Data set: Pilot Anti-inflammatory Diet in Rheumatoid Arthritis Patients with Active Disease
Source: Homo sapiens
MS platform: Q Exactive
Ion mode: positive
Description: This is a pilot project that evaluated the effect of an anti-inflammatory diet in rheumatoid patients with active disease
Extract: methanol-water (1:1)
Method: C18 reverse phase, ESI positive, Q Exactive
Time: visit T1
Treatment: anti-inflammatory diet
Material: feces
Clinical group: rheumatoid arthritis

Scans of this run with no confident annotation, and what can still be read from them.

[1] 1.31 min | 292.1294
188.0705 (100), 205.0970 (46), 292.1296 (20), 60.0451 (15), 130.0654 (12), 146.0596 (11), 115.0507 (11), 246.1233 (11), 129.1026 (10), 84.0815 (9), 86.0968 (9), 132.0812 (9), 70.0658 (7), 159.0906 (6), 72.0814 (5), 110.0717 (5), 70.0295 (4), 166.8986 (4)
Likely NC(CO)C(=O)NC(Cc1c[nH]c2ccccc12)C(=O)O or a close isomer (C14H17N3O4, [M+H]+). Likely class: Carboxylic acids and derivatives. Estimated probability 0.73.
Peak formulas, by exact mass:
60.0451: C2H6NO+
70.0295: C3H4NO+
70.0658: C4H8N+
72.0814: C4H10N+
84.0815: C5H10N+
86.0968: C5H12N+
110.0717: C5H8N3+
115.0507: C4H7N2O2+
129.1026: C6H13N2O+
130.0654: C9H8N+
132.0812: C9H10N+
146.0596: C9H8NO+
188.0705: C11H10NO2+
205.0970: C11H13N2O2+ (loss of C3H5NO2)
246.1233: C13H16N3O2+ (loss of CH2O2)
292.1296: C14H18N3O4+ (precursor)
Chance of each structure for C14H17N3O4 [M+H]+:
0.73 NC(CO)C(=O)NC(Cc1c[nH]c2ccccc12)C(=O)O
0.27 not listed

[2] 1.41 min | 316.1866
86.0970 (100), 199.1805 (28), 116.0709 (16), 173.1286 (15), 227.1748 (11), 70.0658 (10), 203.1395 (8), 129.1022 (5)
[M+H]+ of C14H25N3O5; a weak lead is Ser-Leu-Pro, CC(C)CC(NC(=O)C(N)CO)C(=O)N1CCCC1C(=O)O or something close to it. Likely class: Carboxylic acids and derivatives. Estimated probability 0.52.
Peak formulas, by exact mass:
70.0658: C4H8N+
86.0970: C5H12N+
116.0709: C5H10NO2+
129.1022: C6H13N2O+
173.1286: C8H17N2O2+
199.1805: C11H23N2O+
203.1395: C9H19N2O3+
227.1748: C12H23N2O2+ (loss of C2H3NO3)
Chance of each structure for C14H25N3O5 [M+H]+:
0.17 Ser-Ile-Pro, CCC(C)C(NC(=O)C(N)CO)C(=O)N1CCCC1C(=O)O
0.05 Ser-Leu-Pro, CC(C)CC(NC(=O)C(N)CO)C(=O)N1CCCC1C(=O)O
0.05 Ile-Ser-Pro, CCC(C)C(N)C(=O)NC(CO)C(=O)N1CCCC1C(=O)O
0.73 not listed

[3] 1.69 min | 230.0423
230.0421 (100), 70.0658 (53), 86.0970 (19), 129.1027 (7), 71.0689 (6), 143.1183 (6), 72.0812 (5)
Ranked ion formulas (unconfirmed): C5H13NO7P+ 0.50. Under C5H13NO7P+: assigned ions: 72.0812 C4H10N+, 70.0658 C4H8N+.

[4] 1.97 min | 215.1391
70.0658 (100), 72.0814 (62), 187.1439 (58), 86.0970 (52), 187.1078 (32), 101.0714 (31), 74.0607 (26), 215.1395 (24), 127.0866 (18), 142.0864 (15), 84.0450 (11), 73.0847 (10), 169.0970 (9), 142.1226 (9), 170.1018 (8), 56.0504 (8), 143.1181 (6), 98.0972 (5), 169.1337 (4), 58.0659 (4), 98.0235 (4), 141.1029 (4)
Ion C10H19N2O3+, likely [M+H]+ of C10H18N2O3; structure open. Estimated probability 0.85.
Peak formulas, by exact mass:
56.0504: C3H6N+
58.0659: C3H8N+
70.0658: C4H8N+
72.0814: C4H10N+
74.0607: C3H8NO+
84.0450: C4H6NO+
86.0970: C5H12N+
98.0235: C4H4NO2+
98.0972: C6H12N+
101.0714: C4H9N2O+
127.0866: C6H11N2O+ (loss of C4H8O2)
141.1029: C7H13N2O+ (loss of C3H6O2)
142.0864: C7H12NO2+ (loss of C3H7NO)
142.1226: C8H16NO+ (loss of C2H3NO2)
143.1181: C7H15N2O+ (loss of C3H4O2)
169.0970: C8H13N2O2+ (loss of C2H6O)
169.1337: C9H17N2O+ (loss of CH2O2)
187.1078: C8H15N2O3+ (loss of C2H4)
187.1439: C9H19N2O2+ (loss of CO)
215.1395: C10H19N2O3+ (precursor)
Chance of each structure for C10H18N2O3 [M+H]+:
0.10 CC(C)CC1NC(=O)C(C(C)O)NC1=O
0.05 3-butan-2-yl-6-(1-hydroxyethyl)piperazine-2,5-dione, CCC(C)C1NC(=O)C(C(C)O)NC1=O (in silico)
0.85 not listed

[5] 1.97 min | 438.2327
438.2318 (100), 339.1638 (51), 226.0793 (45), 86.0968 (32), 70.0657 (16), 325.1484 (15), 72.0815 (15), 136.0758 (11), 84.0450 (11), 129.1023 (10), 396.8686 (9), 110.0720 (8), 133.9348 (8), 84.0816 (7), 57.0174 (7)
Tentative composition C18H33N5NaO6+. Estimated probability 0.65.
Peak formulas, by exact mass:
70.0657: C4H8N+
72.0815: C4H10N+
84.0450: C4H6NO+
84.0816: C5H10N+
86.0968: C5H12N+
110.0720: C5H8N3+
129.1023: C6H13N2O+
136.0758: C8H10NO+
325.1484: C12H22N4NaO5+
339.1638: C13H24N4NaO5+ (loss of C5H9NO)
438.2318: C18H33N5NaO6+ (precursor)

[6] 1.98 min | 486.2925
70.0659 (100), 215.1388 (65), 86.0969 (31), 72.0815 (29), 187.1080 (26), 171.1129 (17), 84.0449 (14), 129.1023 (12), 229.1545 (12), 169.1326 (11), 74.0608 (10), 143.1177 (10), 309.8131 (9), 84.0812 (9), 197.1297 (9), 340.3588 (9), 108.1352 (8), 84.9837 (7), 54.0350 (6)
Ion C22H40N5O7+, likely [M+H]+ of C22H39N5O7; structure open. Estimated probability 0.89.
Peak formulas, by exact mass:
70.0659: C4H8N+
72.0815: C4H10N+
74.0608: C3H8NO+
84.0449: C4H6NO+
84.0812: C5H10N+
86.0969: C5H12N+
129.1023: C6H13N2O+
143.1177: C7H15N2O+
171.1129: C8H15N2O2+
187.1080: C8H15N2O3+
197.1297: C10H17N2O2+
215.1388: C10H19N2O3+
229.1545: C11H21N2O3+

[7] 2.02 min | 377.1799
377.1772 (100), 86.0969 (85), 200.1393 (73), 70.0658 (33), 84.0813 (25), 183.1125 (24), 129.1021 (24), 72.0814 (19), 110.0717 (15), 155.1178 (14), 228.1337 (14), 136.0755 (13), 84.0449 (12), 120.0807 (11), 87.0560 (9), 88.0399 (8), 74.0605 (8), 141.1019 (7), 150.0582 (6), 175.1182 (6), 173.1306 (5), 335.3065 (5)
By mass alone: 120.0807 C8H10N+, 88.0399 C3H6NO2+, 87.0560 C3H7N2O+, 86.0969 C5H12N+, 84.0813 C5H10N+, 84.0449 C4H6NO+, 74.0605 C3H8NO+, 72.0814 C4H10N+, 70.0658 C4H8N+. Commonly read as 86.0969 (leucine or isoleucine immonium), 84.0813 (lysine or pipecolate immonium), 70.0658 (proline immonium), though other structures fit.

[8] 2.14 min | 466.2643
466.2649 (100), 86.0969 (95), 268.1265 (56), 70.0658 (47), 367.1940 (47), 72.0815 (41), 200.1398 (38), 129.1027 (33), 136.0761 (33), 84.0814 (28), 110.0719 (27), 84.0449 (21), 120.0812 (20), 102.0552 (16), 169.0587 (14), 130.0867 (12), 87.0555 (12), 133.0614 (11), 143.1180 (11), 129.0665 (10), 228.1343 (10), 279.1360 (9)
By mass alone: 143.1180 C7H15N2O+, 136.0761 C8H10NO+, 130.0867 C6H12NO2+, 129.1027 C6H13N2O+, 129.0665 C5H9N2O2+, 120.0812 C8H10N+, 102.0552 C4H8NO2+, 87.0555 C3H7N2O+, 86.0969 C5H12N+, 84.0814 C5H10N+, 84.0449 C4H6NO+, 72.0815 C4H10N+, 70.0658 C4H8N+. Commonly read as 136.0761 (tyrosine immonium), 120.0812 (phenylalanine immonium), 86.0969 (leucine or isoleucine immonium), though other structures fit.
